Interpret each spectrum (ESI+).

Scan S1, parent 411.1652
177.0046  100
127.0392  41 <C6H7O3+>
81.0337  34 <C5H5O+>
347.1497  33 <C19H23O6+>
139.0309  32
329.1380  32 <C19H21O5+>
153.0549  30 <C8H9O3+>
393.1550  30 <C20H25O8+>
375.1414  27
141.0283  26
394.1541  23
301.1438  22 <C18H21O4+>
376.1438  21
173.0967  21 <C12H13O+>
ID: Ion C20H27O9+, likely [M+H]+ of C20H26O9; structure open. Retention time: 314 s.
Chance of each structure for C20H26O9 [M+H]+: 0.10 Bruceine D, CC1=CC(=O)C(O)C2(C)C1CC1OC(=O)C(O)C3(O)C4(C)OCC13C2C(O)C4O | 0.90 none of these

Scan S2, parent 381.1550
381.1548  100 <C19H25O8+ precursor>
363.1452  77
317.1389  60 <C18H21O5+>
345.1340  53 <C19H21O6+>
299.1281  40 <C18H19O4+>
271.1330  35 <C17H19O3+>
257.1173  27 <C16H17O3+>
229.1219  26 <C15H17O2+>
335.1515  26
289.1442  25 <C17H21O4+>
327.1232  24 <C19H19O5+>
215.1074  22 <C14H15O2+>
303.1238  21 <C17H19O5+>
317.1028  21 <C17H17O6+>
ID: Ion C19H25O8+, likely [M+H]+ of C19H24O8; structure open. Retention time: 277 s.

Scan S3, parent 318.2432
318.2426  100 <C20H32NO2+ precursor>
289.2166  14 <C19H29O2+>
229.1955  7 <C17H25+>
221.1541  5 <C14H21O2+>
173.1324  4 <C13H17+>
169.0868  4
255.1231  4
265.1429  3
101.0597  3 <C5H9O2+>
283.1173  3
97.0647  3 <C6H9O+>
283.1529  3
201.1645  3 <C15H21+>
161.1325  3 <C12H17+>
ID: Ion C20H32NO2+, likely [M+H]+ of C20H31NO2; structure open. Retention time: 325 s.

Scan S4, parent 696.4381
89.0598  100 <C4H9O2+ (*CCOCCO)>
133.0859  67 <C6H13O3+ (*CCOCCOCCO)>
87.0442  17 <C4H7O2+>
177.1122  15 <C8H17O4+ (*CCOCCOCCOCCO)>
131.0703  4 <C6H11O3+>
ID: Likely HO-PEG15-OH, OCCOCCOCCOCCOCCOCCOCCOCCOCCOCCOCCOCCOCCOCCOCCO (C30H62O16, [M+NH4]+). Likely class: Organooxygen compounds. Retention time: 295 s.
Chance of each structure for C30H62O16 [M+NH4]+: 0.89 HO-PEG15-OH, OCCOCCOCCOCCOCCOCCOCCOCCOCCOCCOCCOCCOCCOCCOCCO | 0.11 none of these

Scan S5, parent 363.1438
363.1418  100 <C19H23O7+ precursor>
303.0600  49
345.1338  26 <C19H21O6+>
345.1728  25
317.1387  23 <C18H21O5+>
299.1282  20 <C18H19O4+>
93.0701  18 <C7H9+>
271.1332  17 <C17H19O3+>
299.1653  15
327.1627  15
87.0263  14
131.0855  13 <C10H11+>
253.1227  13 <C17H17O2+>
133.1012  12 <C10H13+>
ID: Ion C19H23O7+, likely [M+H]+ of C19H22O7; structure open. Retention time: 317 s.

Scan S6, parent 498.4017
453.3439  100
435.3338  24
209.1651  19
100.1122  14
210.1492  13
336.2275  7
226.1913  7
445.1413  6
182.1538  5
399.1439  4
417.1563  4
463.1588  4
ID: Tentative composition C25H56NO8+. The call may need more than this one scan. Retention time: 283 s.

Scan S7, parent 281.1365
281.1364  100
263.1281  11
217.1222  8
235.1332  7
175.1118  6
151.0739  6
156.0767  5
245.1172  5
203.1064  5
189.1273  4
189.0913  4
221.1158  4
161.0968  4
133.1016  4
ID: Mass differences fit C2H4O2 to 221.1158. Low-mass fragments fit 156.0767 C6H10N3O2+. Retention time: 296 s.

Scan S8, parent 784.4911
89.0599  100 <C4H9O2+ (*CCOCCO)>
133.0861  57 <C6H13O3+ (*CCOCCOCCO)>
87.0443  20 <C4H7O2+>
177.1122  15 <C8H17O4+ (*CCOCCOCCOCCO)>
131.0702  7 <C6H11O3+>
175.0967  4
ID: Likely HO-PEG17-OH, OCCOCCOCCOCCOCCOCCOCCOCCOCCOCCOCCOCCOCCOCCOCCOCCOCCO (C34H70O18, [M+NH4]+). Likely class: Organooxygen compounds. Retention time: 308 s.
Chance of each structure for C34H70O18 [M+NH4]+: 0.86 HO-PEG17-OH, OCCOCCOCCOCCOCCOCCOCCOCCOCCOCCOCCOCCOCCOCCOCCOCCOCCO | 0.14 none of these

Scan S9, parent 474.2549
117.0547  100 <C5H9O3+>
103.0391  54 <C4H7O3+>
89.0598  12 <C4H9O2+>
127.0755  11 <C7H11O2+>
161.0810  11 <C7H13O4+>
421.1467  9
103.0753  8 <C5H11O2+>
133.0859  7 <C6H13O3+>
375.1423  7
439.1650  7
87.0443  6 <C4H7O2+>
147.0651  5 <C6H11O4+>
403.1393  5
157.0863  4 <C8H13O3+>
ID: [M+NH4]+ of C19H36O12; a weak lead is COC(=O)COCCOCCOCCOCCOCCOCCOCCOCC(=O)O or something close to it. Likely class: Carboxylic acids and derivatives. Retention time: 283 s.
Chance of each structure for C19H36O12 [M+NH4]+: 0.21 COC(=O)COCCOCCOCCOCCOCCOCCOCCOCC(=O)O | 0.79 none of these

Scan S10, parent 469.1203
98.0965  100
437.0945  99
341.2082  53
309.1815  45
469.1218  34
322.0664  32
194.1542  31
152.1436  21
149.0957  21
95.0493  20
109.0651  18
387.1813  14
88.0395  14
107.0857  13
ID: Mass differences fit CH4O to 437.0945. Low-mass fragments fit 152.1436 C10H18N+, 109.0651 C7H9O+, 107.0857 C8H11+, 98.0965 C6H12N+, 95.0493 C6H7O+, 88.0395 C3H6NO2+. Retention time: 309 s.

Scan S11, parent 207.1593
89.0598  100 <C4H9O2+>
161.0963  18
133.0860  13 <C6H13O3+>
101.0962  13 <C6H13O+>
189.1271  12
119.0857  11 <C9H11+>
105.0700  11 <C8H9+>
189.0891  10
133.1012  10
149.0963  10
151.0965  9 <C6H15O4+>
147.1169  9
151.1229  9
107.0857  8 <C8H11+>
ID: [M+H]+ of C10H22O4; a weak lead is Triethylene glycol monobutyl ether, CCCCOCCOCCOCCO or something close to it. Likely class: Organooxygen compounds. Retention time: 320 s.

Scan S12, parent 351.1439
351.1419  100 <C18H23O7+ precursor>
309.0095  41
333.1336  35 <C18H21O6+>
287.1282  28 <C17H19O4+>
305.1387  25 <C17H21O5+>
333.1702  24
315.1232  19 <C18H19O5+>
315.1596  19
287.1642  19
259.1336  18 <C16H19O3+>
241.1229  16 <C16H17O2+>
130.0863  16
199.1116  14 <C14H15O+>
245.1172  14 <C15H17O3+>
ID: Tentative composition C18H23O7+. Retention time: 316 s.
Chance of each structure for C18H22O7 [M+H]+: 0.11 CCc1oc(=O)cc2c1CC1OC(=O)C3(C)C(O)C(O)C(O)C2(C)C13 | 0.89 none of these

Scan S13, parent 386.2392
89.0598  100 <C4H9O2+>
103.0390  85 <C4H7O3+>
133.0860  69 <C6H13O3+>
351.1439  54
386.2344  50 <C16H36NO9+ precursor>
87.0442  39 <C4H7O2+>
177.1123  34 <C8H17O4+>
333.1350  31
305.1399  31
369.1561  27
80.0546  23
287.1292  19
102.0676  19
323.1505  18
ID: Ion C16H36NO9+, likely [M+NH4]+ of C16H32O9; structure open. Retention time: 305 s.

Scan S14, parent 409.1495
409.1477  100 <C20H25O9+ precursor>
391.1364  50
345.1340  43 <C19H21O6+>
373.1271  39
299.1284  38 <C18H19O4+>
327.1231  33 <C19H19O5+>
363.1437  31 <C19H23O7+>
317.1388  24 <C18H21O5+>
391.1803  23
253.1227  23 <C17H17O2+>
327.1601  22
285.1121  21 <C17H17O4+>
227.1070  21 <C15H15O2+>
271.1334  19 <C17H19O3+>
ID: The ion is C20H25O9+. Retention time: 271 s.

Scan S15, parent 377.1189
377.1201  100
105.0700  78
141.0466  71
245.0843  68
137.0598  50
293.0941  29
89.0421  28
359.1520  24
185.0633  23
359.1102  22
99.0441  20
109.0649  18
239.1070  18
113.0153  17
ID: Low-mass fragments fit 137.0598 C8H9O2+, 109.0649 C7H9O+, 105.0700 C8H9+, 99.0441 C5H7O2+. Retention time: 287 s.

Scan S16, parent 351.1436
351.1434  100 <C18H23O7+ precursor>
333.1348  43
287.1285  35 <C17H19O4+>
305.1392  23 <C17H21O5+>
315.1236  22 <C18H19O5+>
259.1334  18 <C16H19O3+>
269.1177  18 <C17H17O3+>
199.1119  16 <C14H15O+>
241.1222  15 <C16H17O2+>
245.1167  15 <C15H17O3+>
217.1227  14 <C14H17O2+>
333.1714  13
227.1062  13 <C15H15O2+>
157.1013  13 <C12H13+>
ID: Ion C18H23O7+, likely [M+H]+ of C18H22O7; structure open. Retention time: 289 s.
Chance of each structure for C18H22O7 [M+H]+: 0.07 CCc1oc(=O)cc2c1CC1OC(=O)C3(C)C(O)C(O)C(O)C2(C)C13 | 0.07 CC1C(=O)OC2CC34C5CC(C(C)(C)C)C3C(=O)OC4(C(=O)O5)C21O | 0.03 CC(C)c1oc(=O)cc2c1C(O)C1OC(=O)C3CC(O)C(O)C2(C)C31 | 0.83 none of these

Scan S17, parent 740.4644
89.0599  100 <C4H9O2+ (*CCOCCO)>
133.0860  61 <C6H13O3+ (*CCOCCOCCO)>
87.0442  15 <C4H7O2+>
177.1125  14 <C8H17O4+ (*CCOCCOCCOCCO)>
131.0701  6 <C6H11O3+>
175.0966  4 <C8H15O4+>
ID: Likely HO-PEG16-OH, OCCOCCOCCOCCOCCOCCOCCOCCOCCOCCOCCOCCOCCOCCOCCOCCO (C32H66O17, [M+NH4]+). Likely class: Organooxygen compounds. Retention time: 302 s.
Chance of each structure for C32H66O17 [M+NH4]+: 0.84 HO-PEG16-OH, OCCOCCOCCOCCOCCOCCOCCOCCOCCOCCOCCOCCOCCOCCOCCOCCO | 0.16 none of these

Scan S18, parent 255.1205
255.1205  100 <C11H20NaO5+ precursor>
149.0963  14 <C10H13O+>
195.1006  12
177.1276  12
237.1492  10
237.1124  9
191.1070  9
135.1168  8 <C10H15+>
123.0805  7
121.1013  6 <C9H13+>
163.1118  6 <C11H15O+>
209.1171  6
149.1325  6
159.1169  6
ID: Tentative composition C11H20NaO5+. The call may need more than this one scan. Retention time: 319 s.

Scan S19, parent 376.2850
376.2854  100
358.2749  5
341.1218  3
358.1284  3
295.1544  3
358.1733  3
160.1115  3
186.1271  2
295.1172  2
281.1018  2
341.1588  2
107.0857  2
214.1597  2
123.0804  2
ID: Tentative composition C23H38NO3+. Retention time: 304 s.

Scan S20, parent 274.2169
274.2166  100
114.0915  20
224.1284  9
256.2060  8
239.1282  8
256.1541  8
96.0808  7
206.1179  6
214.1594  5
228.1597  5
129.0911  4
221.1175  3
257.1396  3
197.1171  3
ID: Tentative composition C18H28NO+. Retention time: 295 s.

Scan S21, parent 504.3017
117.0547  100 <C5H9O3+>
89.0599  40 <C4H9O2+ (*CCOCCO)>
133.0860  26 <C6H13O3+ (*CCOCCOCCO)>
161.0810  11 <C7H13O4+>
177.1124  9 <C8H17O4+ (*CCOCCOCCOCCO)>
87.0444  4
487.2741  4
ID: Likely COC(=O)COCCOCCOCCOCCOCCOCCOCCOCCOCCO (C21H42O12, [M+NH4]+). Likely class: Carboxylic acids and derivatives. Retention time: 288 s.
Chance of each structure for C21H42O12 [M+NH4]+: 0.76 COC(=O)COCCOCCOCCOCCOCCOCCOCCOCCOCCO | 0.24 none of these

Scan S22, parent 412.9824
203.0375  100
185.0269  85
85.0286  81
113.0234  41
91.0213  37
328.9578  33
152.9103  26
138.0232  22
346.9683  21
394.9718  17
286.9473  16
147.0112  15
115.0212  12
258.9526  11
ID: Reads as metal adduct ion. Retention time: 270 s.

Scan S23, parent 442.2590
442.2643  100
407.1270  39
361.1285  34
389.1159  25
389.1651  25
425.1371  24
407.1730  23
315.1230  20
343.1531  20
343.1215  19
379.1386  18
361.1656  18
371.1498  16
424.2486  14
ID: Mass differences fit H2O to 424.2486. Retention time: 279 s.

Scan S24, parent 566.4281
566.4282  100 <C30H56N5O5+ precursor>
548.4175  38 <C30H54N5O4+>
114.0915  31 <C6H12NO+>
209.1650  26 <C12H21N2O+>
322.2490  19 <C18H32N3O2+>
435.3332  15 <C24H43N4O3+>
228.1595  11 <C12H22NO3+>
96.0810  10 <C6H10N+>
226.1916  9 <C12H24N3O+>
339.2772  5
453.3449  4
113.1075  4 <C6H13N2+>
341.2446  4 <C18H33N2O4+>
227.1754  3 <C12H23N2O2+>
ID: [M+H]+ of C30H55N5O5; best candidate, uncertain: O=C1CCCCCNC(=O)CCCCCNC(=O)CCCCCNC(=O)CCCCCNC(=O)CCCCCN1. Retention time: 293 s.
Chance of each structure for C30H55N5O5 [M+H]+: 0.58 O=C1CCCCCNC(=O)CCCCCNC(=O)CCCCCNC(=O)CCCCCNC(=O)CCCCCN1 | 0.42 none of these

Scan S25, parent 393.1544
393.1546  100 <C20H25O8+ precursor>
375.1461  38
329.1396  31
357.1341  22 <C20H21O6+>
347.1497  22 <C19H23O6+>
311.1281  19 <C19H19O4+>
283.1331  17 <C18H19O3+>
269.1171  15 <C17H17O3+>
301.1436  15 <C18H21O4+>
241.1229  15 <C16H17O2+>
315.1254  13
227.1073  12 <C15H15O2+>
215.1072  11 <C14H15O2+>
255.1382  11 <C17H19O2+>
ID: Ion C20H25O8+, likely [M+H]+ of C20H24O8; structure open. Retention time: 272 s.

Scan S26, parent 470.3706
453.3440  100 <C24H45N4O4+>
435.3333  25 <C24H43N4O3+>
209.1651  18 <C12H21N2O+>
210.1491  16 <C12H20NO2+>
100.1122  14 <C6H14N+>
336.2284  6
226.1917  6 <C12H24N3O+>
182.1541  4 <C11H20NO+>
326.2803  4
ID: [M+NH4]+ of C24H44N4O4; best candidate, uncertain: O=C1CCCCC(=O)NCCCCCCNC(=O)CCCCC(=O)NCCCCCCN1. Likely class: Lactams. Retention time: 282 s.
Chance of each structure for C24H44N4O4 [M+NH4]+: 0.68 O=C1CCCCC(=O)NCCCCCCNC(=O)CCCCC(=O)NCCCCCCN1 | 0.32 none of these

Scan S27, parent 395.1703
395.1701  100 <C20H27O8+ precursor>
377.1608  56
331.1548  47 <C19H23O5+>
313.1438  42 <C19H21O4+>
331.1179  41 <C18H19O6+>
359.1502  40
377.1220  40
285.1484  35 <C18H21O3+>
271.1330  31 <C17H19O3+>
285.1124  27 <C17H17O4+>
349.1644  27 <C19H25O6+>
229.1231  26 <C15H17O2+>
359.1121  25
257.1176  25 <C16H17O3+>
ID: Ion C20H27O8+, likely [M+H]+ of C20H26O8; structure open. Likely class: Prenol lipids. Retention time: 290 s.

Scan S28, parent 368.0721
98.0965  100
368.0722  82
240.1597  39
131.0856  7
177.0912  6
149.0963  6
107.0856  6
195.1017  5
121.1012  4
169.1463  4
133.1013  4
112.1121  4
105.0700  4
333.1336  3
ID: Low-mass fragments fit 149.0963 C10H13O+, 131.0856 C10H11+, 107.0856 C8H11+, 98.0965 C6H12N+. Retention time: 281 s.

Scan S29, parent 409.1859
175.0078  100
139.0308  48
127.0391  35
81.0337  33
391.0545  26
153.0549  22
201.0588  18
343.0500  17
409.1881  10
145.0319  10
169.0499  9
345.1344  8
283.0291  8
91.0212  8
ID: Tentative composition C21H29O8+. The call may need more than this one scan. Much of the strong signal is not assigned to this ion. Retention time: 316 s.

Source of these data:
Source given for the study: environmental samples
Acquired on: Q Exactive
Material: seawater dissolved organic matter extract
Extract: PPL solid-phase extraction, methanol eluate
Time: initial
Setting: dark incubation experiment
Title: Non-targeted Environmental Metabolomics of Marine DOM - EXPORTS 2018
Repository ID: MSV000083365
